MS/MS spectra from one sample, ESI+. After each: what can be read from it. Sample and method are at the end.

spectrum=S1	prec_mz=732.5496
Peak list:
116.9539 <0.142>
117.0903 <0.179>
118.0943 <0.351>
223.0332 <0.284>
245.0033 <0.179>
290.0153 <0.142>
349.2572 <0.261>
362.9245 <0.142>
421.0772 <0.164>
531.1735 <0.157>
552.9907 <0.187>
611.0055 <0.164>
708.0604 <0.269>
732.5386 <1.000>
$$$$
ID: Tentative composition C36H78NO13+. This scan alone may not settle the call. Some main peaks are unassigned, so the spectrum may be mixed. Observed at 5.7 min.

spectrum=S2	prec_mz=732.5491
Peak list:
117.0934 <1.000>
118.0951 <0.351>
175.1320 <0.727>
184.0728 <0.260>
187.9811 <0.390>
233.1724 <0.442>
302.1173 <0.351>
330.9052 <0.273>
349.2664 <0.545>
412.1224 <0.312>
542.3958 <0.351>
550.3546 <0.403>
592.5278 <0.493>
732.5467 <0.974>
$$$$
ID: Tentative composition C36H78NO13+. This ion alone may not settle the call. Some main peaks are unassigned, so the spectrum may be mixed. Observed at 5.7 min.

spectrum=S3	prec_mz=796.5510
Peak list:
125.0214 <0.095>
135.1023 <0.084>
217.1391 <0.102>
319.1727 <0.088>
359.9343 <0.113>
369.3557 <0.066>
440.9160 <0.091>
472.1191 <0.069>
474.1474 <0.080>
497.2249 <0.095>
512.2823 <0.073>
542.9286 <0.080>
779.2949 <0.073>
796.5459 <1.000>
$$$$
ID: Tentative composition C42H80NNaO9P+. This ion alone may not settle the call. Observed at 5.9 min.

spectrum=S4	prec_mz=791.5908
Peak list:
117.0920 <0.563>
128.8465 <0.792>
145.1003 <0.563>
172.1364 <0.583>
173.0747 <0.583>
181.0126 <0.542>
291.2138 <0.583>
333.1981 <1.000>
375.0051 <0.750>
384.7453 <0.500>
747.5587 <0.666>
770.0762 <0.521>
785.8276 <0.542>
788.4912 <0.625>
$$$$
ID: Tentative composition C42H84N2O9P+. This scan alone may not settle the call. Observed at 5.9 min.

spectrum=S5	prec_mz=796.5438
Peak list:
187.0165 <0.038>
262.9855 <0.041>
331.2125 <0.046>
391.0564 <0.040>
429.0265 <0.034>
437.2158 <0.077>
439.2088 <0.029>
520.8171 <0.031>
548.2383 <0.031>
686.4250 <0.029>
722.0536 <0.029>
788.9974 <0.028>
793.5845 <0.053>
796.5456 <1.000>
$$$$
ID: Tentative composition C42H80NNaO9P+. This ion alone may not settle the call. Observed at 5.9 min.

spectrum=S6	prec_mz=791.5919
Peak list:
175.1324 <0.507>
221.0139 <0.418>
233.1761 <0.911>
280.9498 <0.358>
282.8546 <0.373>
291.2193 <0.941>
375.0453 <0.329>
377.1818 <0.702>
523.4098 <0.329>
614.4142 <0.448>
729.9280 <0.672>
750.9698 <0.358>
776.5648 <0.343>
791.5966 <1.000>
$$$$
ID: Tentative composition C42H84N2O9P+. This scan alone may not settle the call. Observed at 5.9 min.

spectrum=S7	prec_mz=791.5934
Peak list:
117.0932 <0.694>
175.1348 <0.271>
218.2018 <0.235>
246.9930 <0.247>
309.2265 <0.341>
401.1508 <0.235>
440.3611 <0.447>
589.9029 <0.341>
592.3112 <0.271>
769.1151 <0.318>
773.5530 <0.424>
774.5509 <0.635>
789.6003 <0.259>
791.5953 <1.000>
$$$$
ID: Tentative composition C42H84N2O9P+. This scan alone may not settle the call. Observed at 5.9 min.

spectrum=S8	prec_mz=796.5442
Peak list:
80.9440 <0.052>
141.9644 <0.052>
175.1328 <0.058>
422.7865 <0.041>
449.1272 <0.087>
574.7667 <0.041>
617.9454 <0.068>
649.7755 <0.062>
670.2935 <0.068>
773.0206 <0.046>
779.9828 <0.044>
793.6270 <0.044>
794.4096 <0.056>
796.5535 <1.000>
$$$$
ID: Tentative composition C42H80NNaO9P+. This ion alone may not settle the call. Observed at 6.0 min.

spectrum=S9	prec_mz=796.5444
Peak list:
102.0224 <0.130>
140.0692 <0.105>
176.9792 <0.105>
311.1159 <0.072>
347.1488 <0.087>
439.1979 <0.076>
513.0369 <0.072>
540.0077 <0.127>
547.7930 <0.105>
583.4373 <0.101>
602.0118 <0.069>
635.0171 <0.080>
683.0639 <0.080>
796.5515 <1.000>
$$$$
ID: Tentative composition C42H80NNaO9P+. This ion alone may not settle the call. Observed at 6.0 min.

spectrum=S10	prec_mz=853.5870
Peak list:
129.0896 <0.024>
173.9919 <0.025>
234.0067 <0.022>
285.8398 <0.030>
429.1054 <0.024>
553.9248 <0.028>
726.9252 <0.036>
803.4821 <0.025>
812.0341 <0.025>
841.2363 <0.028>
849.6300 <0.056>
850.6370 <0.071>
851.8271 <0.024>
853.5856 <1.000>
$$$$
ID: Tentative composition C42H86NaO15+. This ion alone may not settle the call. Observed at 6.2 min.

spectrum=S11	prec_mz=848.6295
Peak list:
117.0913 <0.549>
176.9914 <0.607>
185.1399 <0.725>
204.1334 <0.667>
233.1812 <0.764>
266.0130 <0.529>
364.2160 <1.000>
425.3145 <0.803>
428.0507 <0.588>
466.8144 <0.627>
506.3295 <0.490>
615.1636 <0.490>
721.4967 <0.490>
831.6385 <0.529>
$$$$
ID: Tentative composition C42H90NO15+. This scan alone may not settle the call. Observed at 6.2 min.

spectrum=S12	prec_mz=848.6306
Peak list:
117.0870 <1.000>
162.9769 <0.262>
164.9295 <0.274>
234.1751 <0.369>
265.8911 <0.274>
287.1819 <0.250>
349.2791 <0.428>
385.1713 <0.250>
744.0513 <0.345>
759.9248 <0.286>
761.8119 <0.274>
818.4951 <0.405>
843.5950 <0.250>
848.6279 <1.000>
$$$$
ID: Tentative composition C42H90NO15+. This scan alone may not settle the call. Some main peaks are unassigned, so the spectrum may be mixed. Observed at 6.2 min.

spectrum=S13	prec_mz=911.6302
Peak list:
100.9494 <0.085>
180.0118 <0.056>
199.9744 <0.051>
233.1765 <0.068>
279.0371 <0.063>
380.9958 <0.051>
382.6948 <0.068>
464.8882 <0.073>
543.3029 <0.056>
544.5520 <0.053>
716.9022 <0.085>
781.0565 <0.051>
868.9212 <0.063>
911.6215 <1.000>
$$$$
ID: Tentative composition C45H92NaO16+. This ion alone may not settle the call. Observed at 6.4 min.

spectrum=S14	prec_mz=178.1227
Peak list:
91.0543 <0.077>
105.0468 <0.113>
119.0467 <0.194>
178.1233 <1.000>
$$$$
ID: Composition C11H16NO+; not identified further. Observed at 6.7 min.

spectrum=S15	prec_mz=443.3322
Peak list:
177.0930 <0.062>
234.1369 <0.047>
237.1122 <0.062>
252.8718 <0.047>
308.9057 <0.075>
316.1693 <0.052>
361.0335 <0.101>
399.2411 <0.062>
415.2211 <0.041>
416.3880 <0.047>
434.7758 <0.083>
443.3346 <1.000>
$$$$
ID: Tentative composition C23H48NaO6+. This ion alone may not settle the call. Observed at 6.8 min.

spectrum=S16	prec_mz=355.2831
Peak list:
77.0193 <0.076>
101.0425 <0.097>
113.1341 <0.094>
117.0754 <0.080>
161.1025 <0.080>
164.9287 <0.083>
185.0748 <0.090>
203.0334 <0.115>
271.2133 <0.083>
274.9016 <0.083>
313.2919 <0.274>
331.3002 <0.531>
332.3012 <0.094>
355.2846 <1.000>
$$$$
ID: Tentative composition C21H39O4+. This scan alone may not settle the call. Observed at 6.8 min.

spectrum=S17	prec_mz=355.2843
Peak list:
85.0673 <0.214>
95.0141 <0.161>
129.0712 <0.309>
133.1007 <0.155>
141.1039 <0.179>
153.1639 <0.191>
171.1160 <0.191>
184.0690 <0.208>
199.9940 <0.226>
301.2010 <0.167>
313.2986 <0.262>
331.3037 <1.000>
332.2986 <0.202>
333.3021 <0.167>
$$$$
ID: By mass alone: 153.1639 C11H21+, 133.1007 C10H13+. Observed at 6.8 min.

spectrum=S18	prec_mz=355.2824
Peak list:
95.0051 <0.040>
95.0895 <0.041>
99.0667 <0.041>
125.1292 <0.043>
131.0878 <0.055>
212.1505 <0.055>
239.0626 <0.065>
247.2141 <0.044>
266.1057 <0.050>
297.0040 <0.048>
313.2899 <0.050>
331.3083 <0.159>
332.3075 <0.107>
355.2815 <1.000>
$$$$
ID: Composition C21H39O4+; not identified further. This scan alone may not settle the call. Observed at 6.8 min.

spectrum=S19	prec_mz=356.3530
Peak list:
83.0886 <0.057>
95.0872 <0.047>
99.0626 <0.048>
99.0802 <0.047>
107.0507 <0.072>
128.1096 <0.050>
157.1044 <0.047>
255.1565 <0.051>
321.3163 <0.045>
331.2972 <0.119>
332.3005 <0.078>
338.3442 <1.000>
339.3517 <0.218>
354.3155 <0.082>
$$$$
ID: Composition C22H46NO2+; not identified further. This scan alone may not settle the call. Observed at 7.2 min.

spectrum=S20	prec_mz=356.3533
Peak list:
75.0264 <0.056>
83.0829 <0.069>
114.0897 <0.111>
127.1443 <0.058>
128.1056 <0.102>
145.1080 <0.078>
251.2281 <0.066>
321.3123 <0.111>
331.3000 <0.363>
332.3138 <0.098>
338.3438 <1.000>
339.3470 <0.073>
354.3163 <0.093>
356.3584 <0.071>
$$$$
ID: Composition C22H46NO2+; not identified further. This scan alone may not settle the call. Observed at 7.2 min.

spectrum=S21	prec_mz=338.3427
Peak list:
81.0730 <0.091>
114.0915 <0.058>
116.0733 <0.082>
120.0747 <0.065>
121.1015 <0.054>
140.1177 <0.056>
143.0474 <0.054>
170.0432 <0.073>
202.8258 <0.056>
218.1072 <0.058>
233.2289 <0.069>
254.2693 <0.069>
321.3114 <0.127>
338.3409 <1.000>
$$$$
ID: Tentative composition C22H44NO+. Observed at 7.2 min.

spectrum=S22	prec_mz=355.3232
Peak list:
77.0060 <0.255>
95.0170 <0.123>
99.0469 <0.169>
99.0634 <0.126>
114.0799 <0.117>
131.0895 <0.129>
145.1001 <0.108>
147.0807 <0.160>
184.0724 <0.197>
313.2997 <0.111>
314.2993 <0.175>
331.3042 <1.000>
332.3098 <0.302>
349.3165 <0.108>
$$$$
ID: By mass alone: 145.1001 C11H13+. Observed at 7.5 min.

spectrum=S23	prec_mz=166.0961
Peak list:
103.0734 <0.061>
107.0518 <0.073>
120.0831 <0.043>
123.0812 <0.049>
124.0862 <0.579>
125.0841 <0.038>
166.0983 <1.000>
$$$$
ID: Precursor loses C2H2O to 124.0862. By mass alone: 124.0862 C6H10N3+. Observed at 7.6 min.

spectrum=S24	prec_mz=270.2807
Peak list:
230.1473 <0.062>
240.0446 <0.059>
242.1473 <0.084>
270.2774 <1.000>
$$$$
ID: Tentative composition C17H36NO+. This scan alone may not settle the call. Observed at 7.7 min.

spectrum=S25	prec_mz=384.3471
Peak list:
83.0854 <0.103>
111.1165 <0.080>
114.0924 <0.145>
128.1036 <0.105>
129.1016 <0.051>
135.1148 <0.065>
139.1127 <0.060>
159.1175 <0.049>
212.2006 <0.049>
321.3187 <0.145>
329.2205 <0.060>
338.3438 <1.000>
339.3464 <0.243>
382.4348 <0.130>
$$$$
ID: Composition C23H46NO3+; not identified further. This scan alone may not settle the call. Observed at 7.8 min.

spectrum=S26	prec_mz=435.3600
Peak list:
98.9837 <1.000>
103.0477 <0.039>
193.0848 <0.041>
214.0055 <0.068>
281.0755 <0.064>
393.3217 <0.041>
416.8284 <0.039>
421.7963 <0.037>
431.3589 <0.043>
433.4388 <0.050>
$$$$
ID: Tentatively Tris(2-ethylhexyl)phosphate, CCCCC(CC)COP(=O)(OCC(CC)CCCC)OCC(CC)CCCC (C24H51O4P, [M+H]+). Likely class: Organic phosphoric acids and derivatives. Confidence 0.61. Observed at 7.8 min.
Annotated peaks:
  m/z 98.9837 H4O4P+
Structure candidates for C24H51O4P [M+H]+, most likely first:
  Tris(2-ethylhexyl)phosphate, CCCCC(CC)COP(=O)(OCC(CC)CCCC)OCC(CC)CCCC, p=61%
  didodecyl hydrogen phosphate, CCCCCCCCCCCCOP(=O)(O)OCCCCCCCCCCCC, p=4%
  trioctyl phosphate, CCCCCCCCOP(=O)(OCCCCCCCC)OCCCCCCCC, p=3%
  none of these, p=32%

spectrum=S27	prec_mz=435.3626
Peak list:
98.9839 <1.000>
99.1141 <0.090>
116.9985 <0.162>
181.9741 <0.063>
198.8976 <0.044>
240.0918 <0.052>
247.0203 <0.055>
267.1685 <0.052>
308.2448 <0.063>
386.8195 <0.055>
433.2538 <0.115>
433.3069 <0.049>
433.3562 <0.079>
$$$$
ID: Likely formula C24H51O4P ([M+H]+, ion C24H52O4P+). This scan alone may not settle the call. Confidence 0.77. Observed at 7.8 min.
Annotated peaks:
  m/z 98.9839 H4O4P+
Structure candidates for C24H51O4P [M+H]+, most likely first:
  Tris(2-ethylhexyl)phosphate, CCCCC(CC)COP(=O)(OCC(CC)CCCC)OCC(CC)CCCC, p=26%
  didodecyl hydrogen phosphate, CCCCCCCCCCCCOP(=O)(O)OCCCCCCCCCCCC, p=6%
  trioctyl phosphate, CCCCCCCCOP(=O)(OCCCCCCCC)OCCCCCCCC, p=4%
  tetracosyl dihydrogen phosphate, CCCCCCCCCCCCCCCCCCCCCCCCOP(=O)(O)O, p=3%
  none of these, p=61%

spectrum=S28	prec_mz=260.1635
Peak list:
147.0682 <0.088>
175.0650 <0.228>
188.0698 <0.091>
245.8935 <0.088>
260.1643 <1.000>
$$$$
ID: [M+H]+ of C16H21NO2, probably 2-heptyl-3-hydroxy-4(1H)-Quinolone, CCCCCCCc1nc2ccccc2c(O)c1O. Observed at 7.8 min.

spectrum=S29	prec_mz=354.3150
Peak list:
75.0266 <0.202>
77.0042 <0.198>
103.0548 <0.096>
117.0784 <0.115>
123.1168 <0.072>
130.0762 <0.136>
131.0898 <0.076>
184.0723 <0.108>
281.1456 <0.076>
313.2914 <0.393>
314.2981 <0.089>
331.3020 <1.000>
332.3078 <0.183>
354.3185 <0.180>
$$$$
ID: By mass alone: 123.1168 C9H15+, 103.0548 C8H7+. Observed at 7.9 min.

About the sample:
Mass spectrometer: maXis
Study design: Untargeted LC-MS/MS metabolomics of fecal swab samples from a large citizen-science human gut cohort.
Run type: blank
Project: AmericanGut3K dataset
